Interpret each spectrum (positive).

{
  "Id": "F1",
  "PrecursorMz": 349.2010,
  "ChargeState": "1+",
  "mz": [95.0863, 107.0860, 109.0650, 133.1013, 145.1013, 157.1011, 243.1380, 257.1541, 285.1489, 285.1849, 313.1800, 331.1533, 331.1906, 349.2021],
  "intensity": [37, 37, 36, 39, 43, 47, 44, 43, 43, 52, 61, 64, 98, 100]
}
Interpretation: Ion C20H29O5+, likely [M+H]+ of C20H28O5; structure open. Retention 7.7 min.
Peak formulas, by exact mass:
  95.0863 = C7H11+
  107.0860 = C8H11+
  109.0650 = C7H9O+
  157.1011 = C12H13+
  243.1380 = C16H19O2+
  257.1541 = C17H21O2+
  285.1489 = C18H21O3+
  285.1849 = C19H25O2+
  313.1800 = C20H25O3+
  331.1906 = C20H27O4+
  349.2021 = C20H29O5+ precursor

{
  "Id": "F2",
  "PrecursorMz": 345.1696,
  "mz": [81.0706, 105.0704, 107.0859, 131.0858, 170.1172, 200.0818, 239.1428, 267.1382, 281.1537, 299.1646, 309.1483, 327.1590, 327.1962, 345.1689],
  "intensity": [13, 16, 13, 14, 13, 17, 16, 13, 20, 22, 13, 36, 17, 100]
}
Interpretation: Composition C20H25O5+; not identified further. Retention 7.7 min.
Peak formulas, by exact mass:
  81.0706 = C6H9+
  105.0704 = C8H9+
  107.0859 = C8H11+
  131.0858 = C10H11+
  239.1428 = C17H19O+
  267.1382 = C18H19O2+
  281.1537 = C19H21O2+
  299.1646 = C19H23O3+
  345.1689 = C20H25O5+ precursor

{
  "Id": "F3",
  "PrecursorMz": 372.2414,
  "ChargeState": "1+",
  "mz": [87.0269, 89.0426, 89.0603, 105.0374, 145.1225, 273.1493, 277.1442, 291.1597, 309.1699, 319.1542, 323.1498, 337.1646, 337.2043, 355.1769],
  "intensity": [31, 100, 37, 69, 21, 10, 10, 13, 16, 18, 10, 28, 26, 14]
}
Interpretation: Ion C16H38NO6S+, likely [M+NH4]+ of C16H34O6S; structure open. Retention 7.0 min.
Peak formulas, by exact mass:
  87.0269 = C4H7S+
  89.0426 = C4H9S+
  89.0603 = C4H9O2+
  105.0374 = C4H9OS+
  145.1225 = C8H17O2+
  337.2043 = C16H33O5S+

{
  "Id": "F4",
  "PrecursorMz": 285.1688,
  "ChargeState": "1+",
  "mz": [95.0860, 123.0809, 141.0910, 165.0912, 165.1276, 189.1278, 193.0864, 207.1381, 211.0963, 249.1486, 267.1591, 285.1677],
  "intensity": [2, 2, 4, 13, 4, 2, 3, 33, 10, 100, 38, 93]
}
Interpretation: Precursor loses H2O to 267.1591, 2 H2O to 249.1486. Tentative formulas, best first: C15H25O5+, score 0.90. Top candidate: [M+H]+ of C15H24O5. If C15H25O5+: peaks explained: 267.1591 C15H23O4+, 249.1486 C15H21O3+, 211.0963 C11H15O4+, 207.1381 C13H19O2+, 165.1276 C11H17O+, 165.0912 C10H13O2+. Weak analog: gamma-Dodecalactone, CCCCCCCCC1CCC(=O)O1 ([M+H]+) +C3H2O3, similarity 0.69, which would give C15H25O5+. Retention 8.0 min.

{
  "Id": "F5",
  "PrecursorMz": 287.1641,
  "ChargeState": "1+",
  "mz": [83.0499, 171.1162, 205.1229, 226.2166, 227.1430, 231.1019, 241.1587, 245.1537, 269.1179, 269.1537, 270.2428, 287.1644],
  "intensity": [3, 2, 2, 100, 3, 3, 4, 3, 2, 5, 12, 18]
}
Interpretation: Composition C18H23O3+; not identified further. Much of the strong signal is not assigned to this ion. Retention 8.3 min.

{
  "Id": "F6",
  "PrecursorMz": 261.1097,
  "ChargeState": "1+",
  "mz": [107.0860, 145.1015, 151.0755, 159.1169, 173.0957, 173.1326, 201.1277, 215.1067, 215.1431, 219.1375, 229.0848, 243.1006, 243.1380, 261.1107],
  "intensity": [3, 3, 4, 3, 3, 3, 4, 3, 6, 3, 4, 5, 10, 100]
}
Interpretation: Ion C13H18NaO4+, likely [M+Na]+ of C13H18O4; structure open. Retention 7.3 min.
Peak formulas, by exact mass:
  107.0860 = C8H11+
  151.0755 = C9H11O2+
  159.1169 = C12H15+
  173.0957 = C12H13O+
  229.0848 = C12H14NaO3+
  243.1006 = C13H16NaO3+
  261.1107 = C13H18NaO4+ precursor

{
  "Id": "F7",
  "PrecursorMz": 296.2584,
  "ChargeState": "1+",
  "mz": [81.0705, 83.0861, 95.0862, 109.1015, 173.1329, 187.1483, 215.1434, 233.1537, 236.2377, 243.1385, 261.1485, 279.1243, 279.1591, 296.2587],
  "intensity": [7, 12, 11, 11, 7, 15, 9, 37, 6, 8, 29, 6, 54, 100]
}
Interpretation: Precursor loses C2H4O2 to 236.2377. Fragments with one fitting formula: 109.1015 C8H13+, 95.0862 C7H11+, 83.0861 C6H11+, 81.0705 C6H9+. Retention 7.8 min.

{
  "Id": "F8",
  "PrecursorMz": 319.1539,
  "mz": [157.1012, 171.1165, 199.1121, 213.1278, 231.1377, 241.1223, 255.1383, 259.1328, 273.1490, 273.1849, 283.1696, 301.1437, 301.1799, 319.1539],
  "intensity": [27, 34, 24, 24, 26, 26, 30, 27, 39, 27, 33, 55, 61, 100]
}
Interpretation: Composition C18H23O5+; not identified further. Retention 7.6 min.
Peak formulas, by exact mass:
  157.1012 = C12H13+
  171.1165 = C13H15+
  199.1121 = C14H15O+
  213.1278 = C15H17O+
  231.1377 = C15H19O2+
  241.1223 = C16H17O2+
  255.1383 = C17H19O2+
  259.1328 = C16H19O3+
  273.1490 = C17H21O3+
  301.1437 = C18H21O4+
  319.1539 = C18H23O5+ precursor

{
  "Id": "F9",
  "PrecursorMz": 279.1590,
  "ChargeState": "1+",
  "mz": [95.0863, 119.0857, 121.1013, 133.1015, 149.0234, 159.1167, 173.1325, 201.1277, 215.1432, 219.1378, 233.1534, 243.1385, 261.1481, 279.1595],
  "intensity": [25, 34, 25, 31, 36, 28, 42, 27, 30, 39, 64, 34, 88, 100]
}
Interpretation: Ion C16H23O4+, likely [M+H]+ of C16H22O4; structure open. Retention 8.3 min.
Peak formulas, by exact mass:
  95.0863 = C7H11+
  119.0857 = C9H11+
  149.0234 = C8H5O3+
  159.1167 = C12H15+
  173.1325 = C13H17+
  201.1277 = C14H17O+
  215.1432 = C15H19O+
  219.1378 = C14H19O2+
  233.1534 = C15H21O2+
  243.1385 = C16H19O2+
  279.1595 = C16H23O4+ precursor

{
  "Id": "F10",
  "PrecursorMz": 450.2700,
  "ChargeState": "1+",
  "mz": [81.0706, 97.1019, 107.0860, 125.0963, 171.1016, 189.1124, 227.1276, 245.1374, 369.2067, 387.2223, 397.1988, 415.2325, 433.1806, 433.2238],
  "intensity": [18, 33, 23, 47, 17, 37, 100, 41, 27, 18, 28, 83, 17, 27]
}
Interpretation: Tentative composition C21H40NO9+. Retention 8.0 min.
Peak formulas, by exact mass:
  81.0706 = C6H9+
  97.1019 = C7H13+
  107.0860 = C8H11+
  125.0963 = C8H13O+
  171.1016 = C9H15O3+
  189.1124 = C9H17O4+
  227.1276 = C12H19O4+

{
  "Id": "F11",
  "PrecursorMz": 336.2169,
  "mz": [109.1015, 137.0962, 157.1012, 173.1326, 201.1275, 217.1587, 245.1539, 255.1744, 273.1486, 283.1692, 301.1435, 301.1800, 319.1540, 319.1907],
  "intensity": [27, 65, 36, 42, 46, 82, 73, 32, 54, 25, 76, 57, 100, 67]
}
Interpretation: Ion C19H30NO4+, likely [M+NH4]+ of C19H26O4; structure open. Retention 7.8 min.
Peak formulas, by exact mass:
  109.1015 = C8H13+
  137.0962 = C9H13O+
  157.1012 = C12H13+
  173.1326 = C13H17+
  201.1275 = C14H17O+
  217.1587 = C15H21O+
  245.1539 = C16H21O2+
  255.1744 = C18H23O+
  273.1486 = C17H21O3+
  301.1800 = C19H25O3+
  319.1907 = C19H27O4+

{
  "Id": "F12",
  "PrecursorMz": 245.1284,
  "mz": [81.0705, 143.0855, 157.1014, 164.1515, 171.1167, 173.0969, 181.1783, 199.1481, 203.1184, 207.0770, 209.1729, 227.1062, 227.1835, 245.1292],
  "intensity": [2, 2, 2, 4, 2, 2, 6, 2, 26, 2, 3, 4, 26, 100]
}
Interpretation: Tentative composition C14H17N2O2+. This scan alone may not settle the call. Retention 7.4 min.

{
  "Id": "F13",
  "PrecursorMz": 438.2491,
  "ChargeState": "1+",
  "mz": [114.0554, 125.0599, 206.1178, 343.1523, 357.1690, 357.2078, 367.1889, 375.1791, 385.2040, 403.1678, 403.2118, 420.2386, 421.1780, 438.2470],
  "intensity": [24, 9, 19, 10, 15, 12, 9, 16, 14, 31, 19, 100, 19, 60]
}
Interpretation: Fragments with one fitting formula: 125.0599 C7H9O2+, 114.0554 C5H8NO2+. Retention 7.6 min.

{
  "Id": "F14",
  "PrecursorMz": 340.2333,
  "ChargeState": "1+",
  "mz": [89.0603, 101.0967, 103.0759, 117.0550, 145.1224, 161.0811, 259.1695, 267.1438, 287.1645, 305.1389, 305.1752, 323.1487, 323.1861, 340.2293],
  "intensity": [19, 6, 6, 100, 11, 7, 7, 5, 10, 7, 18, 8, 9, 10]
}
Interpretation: [M+NH4]+ of C15H30O7; best candidate, uncertain: CCCCOCCOCCOCCOCCOCC(=O)OC. Retention 7.3 min.
Peak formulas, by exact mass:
  89.0603 = C4H9O2+
  101.0967 = C6H13O+
  103.0759 = C5H11O2+
  117.0550 = C5H9O3+
  145.1224 = C8H17O2+
  161.0811 = C7H13O4+
  267.1438 = C11H23O7+
Chance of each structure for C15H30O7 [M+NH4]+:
  CCCCOCCOCCOCCOCCOCC(=O)OC 0.69
  other 0.31

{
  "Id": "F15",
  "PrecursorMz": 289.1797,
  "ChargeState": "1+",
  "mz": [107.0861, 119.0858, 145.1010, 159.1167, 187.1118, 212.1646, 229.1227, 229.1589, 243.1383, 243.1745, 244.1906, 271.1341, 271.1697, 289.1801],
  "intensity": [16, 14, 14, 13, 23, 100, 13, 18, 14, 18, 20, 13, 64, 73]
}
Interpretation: Composition C18H25O3+; not identified further. Retention 8.3 min.
Peak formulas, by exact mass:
  107.0861 = C8H11+
  119.0858 = C9H11+
  159.1167 = C12H15+
  187.1118 = C13H15O+
  229.1227 = C15H17O2+
  229.1589 = C16H21O+
  243.1383 = C16H19O2+
  243.1745 = C17H23O+
  271.1697 = C18H23O2+
  289.1801 = C18H25O3+ precursor

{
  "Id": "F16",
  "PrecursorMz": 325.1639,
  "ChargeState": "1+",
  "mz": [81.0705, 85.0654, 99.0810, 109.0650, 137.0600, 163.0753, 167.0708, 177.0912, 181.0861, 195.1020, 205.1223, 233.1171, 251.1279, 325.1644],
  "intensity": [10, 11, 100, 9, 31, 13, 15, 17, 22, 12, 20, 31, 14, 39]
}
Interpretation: Ion C17H25O6+, likely [M+H]+ of C17H24O6; structure open. Retention 8.1 min.
Peak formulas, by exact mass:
  81.0705 = C6H9+
  85.0654 = C5H9O+
  99.0810 = C6H11O+
  109.0650 = C7H9O+
  137.0600 = C8H9O2+
  163.0753 = C10H11O2+
  167.0708 = C9H11O3+
  177.0912 = C11H13O2+
  181.0861 = C10H13O3+
  195.1020 = C11H15O3+
  205.1223 = C13H17O2+
  233.1171 = C14H17O3+
  251.1279 = C14H19O4+
  325.1644 = C17H25O6+ precursor

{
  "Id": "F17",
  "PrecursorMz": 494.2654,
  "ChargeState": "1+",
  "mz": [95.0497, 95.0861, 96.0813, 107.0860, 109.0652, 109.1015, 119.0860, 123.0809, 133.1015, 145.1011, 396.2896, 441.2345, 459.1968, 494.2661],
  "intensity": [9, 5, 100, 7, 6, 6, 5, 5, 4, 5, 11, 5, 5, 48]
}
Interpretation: Tentative formulas, best first: C28H36N3O5+, score 0.53. Top candidate: [M+H]+ of C28H35N3O5. If C28H36N3O5+: fragments: 123.0809 C8H11O+, 119.0860 C9H11+, 109.1015 C8H13+, 109.0652 C7H9O+, 107.0860 C8H11+, 96.0813 C6H10N+, 95.0861 C7H11+, 95.0497 C6H7O+. Retention 7.8 min.

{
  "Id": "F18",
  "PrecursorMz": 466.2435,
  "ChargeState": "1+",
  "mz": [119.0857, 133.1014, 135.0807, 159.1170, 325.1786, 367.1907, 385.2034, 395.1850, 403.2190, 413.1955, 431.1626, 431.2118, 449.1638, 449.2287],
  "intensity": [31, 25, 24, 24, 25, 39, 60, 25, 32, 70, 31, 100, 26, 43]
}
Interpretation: Ion C24H36NO8+, likely [M+NH4]+ of C24H32O8; structure open. Retention 7.0 min.
Peak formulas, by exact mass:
  119.0857 = C9H11+
  135.0807 = C9H11O+
  159.1170 = C12H15+
  367.1907 = C23H27O4+
  385.2034 = C23H29O5+

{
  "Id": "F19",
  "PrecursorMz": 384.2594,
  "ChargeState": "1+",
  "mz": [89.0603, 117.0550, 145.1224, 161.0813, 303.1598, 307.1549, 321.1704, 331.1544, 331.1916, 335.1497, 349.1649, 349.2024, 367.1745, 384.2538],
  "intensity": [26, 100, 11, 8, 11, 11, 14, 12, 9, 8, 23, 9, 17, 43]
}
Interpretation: [M+NH4]+ of C17H34O8; best candidate, uncertain: CCCCOCCOCCOCCOCCOCCOCC(=O)OC. Likely class: Carboxylic acids and derivatives. Retention 7.4 min.
Peak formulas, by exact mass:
  89.0603 = C4H9O2+
  117.0550 = C5H9O3+
  145.1224 = C8H17O2+
  161.0813 = C7H13O4+
Chance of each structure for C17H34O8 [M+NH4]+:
  CCCCOCCOCCOCCOCCOCCOCC(=O)OC 0.51
  other 0.49

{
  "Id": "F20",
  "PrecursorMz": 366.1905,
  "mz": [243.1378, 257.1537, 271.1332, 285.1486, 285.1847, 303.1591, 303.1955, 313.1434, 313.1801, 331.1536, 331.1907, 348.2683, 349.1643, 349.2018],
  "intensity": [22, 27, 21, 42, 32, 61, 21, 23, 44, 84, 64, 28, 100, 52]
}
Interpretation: Ion C19H28NO6+, likely [M+NH4]+ of C19H24O6; structure open. Retention 7.6 min.
Peak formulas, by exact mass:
  243.1378 = C16H19O2+
  257.1537 = C17H21O2+
  271.1332 = C17H19O3+
  285.1486 = C18H21O3+
  303.1591 = C18H23O4+
  313.1434 = C19H21O4+

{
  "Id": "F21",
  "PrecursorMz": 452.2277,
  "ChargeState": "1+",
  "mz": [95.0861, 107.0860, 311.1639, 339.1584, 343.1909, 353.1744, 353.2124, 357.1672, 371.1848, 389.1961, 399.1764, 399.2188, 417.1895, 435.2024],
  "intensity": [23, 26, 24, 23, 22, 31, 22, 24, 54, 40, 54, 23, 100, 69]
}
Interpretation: Ion C23H34NO8+, likely [M+NH4]+ of C23H30O8; structure open. Retention 7.3 min.
Peak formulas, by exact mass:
  95.0861 = C7H11+
  107.0860 = C8H11+
  343.1909 = C21H27O4+
  389.1961 = C22H29O6+
  435.2024 = C23H31O8+

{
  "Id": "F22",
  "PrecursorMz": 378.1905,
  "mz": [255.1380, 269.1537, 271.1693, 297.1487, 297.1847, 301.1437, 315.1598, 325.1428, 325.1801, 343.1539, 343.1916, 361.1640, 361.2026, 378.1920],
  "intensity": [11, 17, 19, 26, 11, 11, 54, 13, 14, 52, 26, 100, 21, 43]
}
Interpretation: Ion C20H28NO6+, likely [M+NH4]+ of C20H24O6; structure open. Retention 7.4 min.

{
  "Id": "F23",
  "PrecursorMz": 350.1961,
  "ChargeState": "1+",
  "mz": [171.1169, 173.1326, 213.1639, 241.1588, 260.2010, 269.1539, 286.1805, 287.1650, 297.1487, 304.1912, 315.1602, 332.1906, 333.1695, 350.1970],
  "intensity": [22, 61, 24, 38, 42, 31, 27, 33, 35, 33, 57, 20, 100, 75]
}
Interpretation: Composition C19H28NO5+; not identified further. Retention 7.0 min.
Peak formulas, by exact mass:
  171.1169 = C13H15+
  173.1326 = C13H17+
  213.1639 = C16H21+
  241.1588 = C17H21O+
  260.2010 = C17H26NO+
  269.1539 = C18H21O2+
  286.1805 = C18H24NO2+
  287.1650 = C18H23O3+
  297.1487 = C19H21O3+
  304.1912 = C18H26NO3+
  315.1602 = C19H23O4+
  350.1970 = C19H28NO5+ precursor

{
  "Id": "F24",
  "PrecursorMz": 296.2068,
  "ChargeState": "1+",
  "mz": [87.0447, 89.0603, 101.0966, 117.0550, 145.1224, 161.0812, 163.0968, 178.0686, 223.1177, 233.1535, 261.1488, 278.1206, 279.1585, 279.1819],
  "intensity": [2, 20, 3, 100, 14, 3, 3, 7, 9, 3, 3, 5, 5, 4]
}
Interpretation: [M+NH4]+ of C13H26O6; best candidate, uncertain: methyl 2-[2-[2-(2-butoxyethoxy)ethoxy]ethoxy]acetate, CCCCOCCOCCOCCOCC(=O)OC. Retention 7.2 min.
Peak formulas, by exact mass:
  89.0603 = C4H9O2+
  117.0550 = C5H9O3+
  145.1224 = C8H17O2+
  223.1177 = C9H19O6+
  279.1819 = C13H27O6+
Chance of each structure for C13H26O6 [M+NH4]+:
  methyl 2-[2-[2-(2-butoxyethoxy)ethoxy]ethoxy]acetate, CCCCOCCOCCOCCOCC(=O)OC 0.65
  other 0.35

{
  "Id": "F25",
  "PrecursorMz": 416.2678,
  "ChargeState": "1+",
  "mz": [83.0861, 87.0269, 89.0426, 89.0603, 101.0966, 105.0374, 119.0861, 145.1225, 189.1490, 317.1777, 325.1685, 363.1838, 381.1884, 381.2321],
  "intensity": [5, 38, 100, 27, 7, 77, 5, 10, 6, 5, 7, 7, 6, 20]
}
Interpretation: Tentative composition C18H42NO7S+. This spectrum alone may not be enough to confirm it. Retention 7.1 min.
Peak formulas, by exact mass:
  83.0861 = C6H11+
  87.0269 = C4H7S+
  89.0426 = C4H9S+
  89.0603 = C4H9O2+
  101.0966 = C6H13O+
  105.0374 = C4H9OS+
  119.0861 = C9H11+
  145.1225 = C8H17O2+
  189.1490 = C10H21O3+
  381.2321 = C18H37O6S+
Chance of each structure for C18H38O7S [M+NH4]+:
  2-[2-(2-dodecoxyethoxy)ethoxy]ethyl hydrogen sulfate, CCCCCCCCCCCCOCCOCCOCCOS(=O)(=O)O 0.41
  other 0.59

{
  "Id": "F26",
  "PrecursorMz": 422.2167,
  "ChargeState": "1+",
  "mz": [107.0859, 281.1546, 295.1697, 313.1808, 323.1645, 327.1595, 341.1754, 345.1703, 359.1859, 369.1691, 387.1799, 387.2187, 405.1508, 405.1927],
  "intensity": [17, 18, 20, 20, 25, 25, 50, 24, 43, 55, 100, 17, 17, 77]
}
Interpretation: Ion C22H32NO7+, likely [M+NH4]+ of C22H28O7; structure open. Retention 7.0 min.
Peak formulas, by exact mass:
  107.0859 = C8H11+
  281.1546 = C19H21O2+
  295.1697 = C20H23O2+
  313.1808 = C20H25O3+
  323.1645 = C21H23O3+
  327.1595 = C20H23O4+
  341.1754 = C21H25O4+
  345.1703 = C20H25O5+
  359.1859 = C21H27O5+
  405.1927 = C22H29O7+

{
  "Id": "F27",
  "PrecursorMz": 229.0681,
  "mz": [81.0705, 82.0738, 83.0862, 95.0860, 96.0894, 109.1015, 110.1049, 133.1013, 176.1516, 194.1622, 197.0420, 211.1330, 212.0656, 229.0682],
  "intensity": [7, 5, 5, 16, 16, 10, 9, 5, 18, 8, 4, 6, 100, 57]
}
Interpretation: Tentative composition C14H13OS+. Retention 8.2 min.
Peak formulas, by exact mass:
  81.0705 = C6H9+
  197.0420 = C13H9S+
  212.0656 = C14H12S+•
  229.0682 = C14H13OS+ precursor

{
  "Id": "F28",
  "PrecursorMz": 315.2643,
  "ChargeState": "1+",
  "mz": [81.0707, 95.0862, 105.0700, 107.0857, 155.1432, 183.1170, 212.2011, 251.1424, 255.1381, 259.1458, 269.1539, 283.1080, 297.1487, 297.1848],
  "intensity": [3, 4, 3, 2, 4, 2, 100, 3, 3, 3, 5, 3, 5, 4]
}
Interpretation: [M+H]+ of C17H34N2O3; best candidate, uncertain: 2-[3-(decanoylamino)propyl-dimethylazaniumyl]acetate, CCCCCCCCCC(=O)NCCC[N+](C)(C)CC(=O)[O-]. Retention 7.2 min.
Peak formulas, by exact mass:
  212.2011 = C13H26NO+
Chance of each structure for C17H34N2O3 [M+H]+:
  2-[3-(decanoylamino)propyl-dimethylazaniumyl]acetate, CCCCCCCCCC(=O)NCCC[N+](C)(C)CC(=O)[O-] 0.69
  other 0.31

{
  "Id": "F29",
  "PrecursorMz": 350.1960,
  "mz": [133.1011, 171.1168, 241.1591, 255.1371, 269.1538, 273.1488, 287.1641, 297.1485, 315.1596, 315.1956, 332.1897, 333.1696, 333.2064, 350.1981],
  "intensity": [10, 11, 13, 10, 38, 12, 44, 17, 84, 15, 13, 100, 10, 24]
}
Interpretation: Ion C19H28NO5+, likely [M+NH4]+ of C19H24O5; structure open. Retention 7.7 min.
Peak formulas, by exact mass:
  171.1168 = C13H15+
  241.1591 = C17H21O+
  269.1538 = C18H21O2+
  273.1488 = C17H21O3+
  287.1641 = C18H23O3+
  297.1485 = C19H21O3+
  315.1596 = C19H23O4+
  350.1981 = C19H28NO5+ precursor

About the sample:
Source given for the study: environmental samples
MS platform: Q Exactive
Material: seawater dissolved organic matter
Setting: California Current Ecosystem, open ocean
Extract: solid-phase extraction, PPL cartridge
Data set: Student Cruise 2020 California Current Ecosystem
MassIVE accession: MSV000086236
